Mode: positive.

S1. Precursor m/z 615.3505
- >60%: 615.3498 [C33H52NaO9+ (precursor)]
- 25-60%: 387.1420 [C19H24NaO7+]
- 5-25%: 343.1439
- <5%: 325.1407 [C18H22NaO4+], 337.2260, 137.0519, 385.1179, 405.1511 [C19H26NaO8+], 344.1538, 176.1164, 259.1649, 69.0695 [C5H9+], 541.3749, 499.3305
Call: Ion formula probably C33H52NaO9+. This scan alone may not settle the call. Retention time: 804 s.
Possible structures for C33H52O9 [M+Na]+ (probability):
CC=C(C)C(=O)OC1C(OC2OC(C)C(OC(C)=O)C(O)C2O)CC2(C)C(CCC(C)=CCO)C(C)=CCC2C1(C)C (0.07)
CC=C(C)C(=O)OC1C(OC2OC(C)C(O)C(OC(C)=O)C2O)CC2(C)C(CCC(C)=CCO)C(C)=CCC2C1(C)C (0.03)
other (0.90)

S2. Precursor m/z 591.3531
- >60%: 57.0708 [C4H9+], 147.0802 [C10H11O+], 187.1116 [C13H15O+], 235.1113 [C17H15O+], 119.0496 [C8H7O+], 69.0341 [C4H5O+], 137.0591 [C8H9O2+], 225.1277 [C16H17O+], 363.1446 [C19H23O7+], 231.0676, 161.0615, 135.1176 [C10H15+], 123.0797 [C8H11O+]
- 25-60%: 265.2517 [C18H33O+]
Call: Ion formula probably C33H51O9+. Retention time: 806 s.

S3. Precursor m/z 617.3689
- >60%: 343.1182 [C19H19O6+], 315.1229 [C18H19O5+]
- 25-60%: 71.0855 [C5H11+], 241.1222 [C16H17O2+], 145.1012 [C11H13+], 269.1174 [C17H17O3+], 215.1056 [C14H15O2+], 95.0490 [C6H7O+], 617.3660 [C35H53O9+ (precursor)], 251.1065 [C17H15O2+]
- 5-25%: 57.0694 [C4H9+], 157.0999, 185.0967 [C13H13O+], 85.1010 [C6H13+]
Call: Ion formula probably C35H53O9+. Retention time: 807 s.

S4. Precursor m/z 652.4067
- >60%: 231.1016 [C14H15O3+], 343.1179 [C19H19O6+], 147.0804 [C10H11O+], 317.1012 [C17H17O6+]
- 25-60%: 315.1223 [C18H19O5+], 215.1050, 193.0860 [C11H13O3+], 137.0596 [C8H9O2+], 187.1115 [C13H15O+], 163.0744 [C10H11O2+], 269.1154, 57.0695 [C4H9+], 259.0982 [C18H13NO+•], 185.0954 [C13H13O+]
Call: Ion formula probably C35H58NO10+. Another ion of the same compound would help confirm this. Retention time: 807 s.

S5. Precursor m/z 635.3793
- >60%: 149.0588 [C9H9O2+], 231.1000
- 25-60%: 93.0695 [C7H9+], 139.0382 [C7H7O3+], 147.0808 [C10H11O+], 533.3471 [C31H49O7+], 343.1170 [C19H19O6+], 57.0702 [C4H9+], 69.0693 [C5H9+], 95.0485 [C6H7O+], 325.0718, 145.0639 [C10H9O+], 337.1615, 213.0907 [C14H13O2+]
Call: Ion formula probably C35H55O10+. This scan alone may not settle the call. Retention time: 811 s.

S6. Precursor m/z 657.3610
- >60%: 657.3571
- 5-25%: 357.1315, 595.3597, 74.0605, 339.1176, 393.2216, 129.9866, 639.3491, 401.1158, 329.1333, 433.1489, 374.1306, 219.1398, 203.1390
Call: Composition C35H54NaO10+; not identified further. This scan alone may not settle the call. Retention time: 813 s.

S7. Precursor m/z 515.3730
- >60%: 121.1009 [C9H13+]
- 25-60%: 273.2209 [C19H29O+], 395.3283, 173.1315 [C13H17+], 149.1328 [C11H17+], 255.2099 [C19H27+]
- 5-25%: 109.1004 [C8H13+], 95.0856 [C7H11+], 201.1637 [C15H21+], 163.1478 [C12H19+], 161.1322 [C12H17+], 133.1002 [C10H13+], 147.1153, 171.1163 [C13H15+]
Call: Ion C32H51O5+, likely [M+H]+ of C32H50O5; structure open. Retention time: 818 s.

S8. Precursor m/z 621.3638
- >60%: 199.1125 [C14H15O+], 191.0697 [C11H11O3+], 195.0796 [C14H11O+], 113.0606, 67.0539 [C5H7+]
- 25-60%: 95.0866, 187.1132, 279.1019 [C18H15O3+], 343.1180, 303.1222 [C17H19O5+], 235.1113 [C17H15O+], 69.0338 [C4H5O+], 241.1229 [C16H17O2+], 175.1119 [C12H15O+]
Call: Ion formula probably C34H53O10+. Retention time: 819 s.

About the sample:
Organism or sample type: Austrobuxus carunculatus
Preparation in this study: Fruit extracted with ethyl acetate; Agilent 6540 Q-TOF LC-MS/MS, DDA, positive ionisation.
Method: Agilent 6540 Q-TOF, DDA, positive mode
Material: fruit
Extract: ethyl acetate
Title: Austrobuxus carunculatus submission
Repository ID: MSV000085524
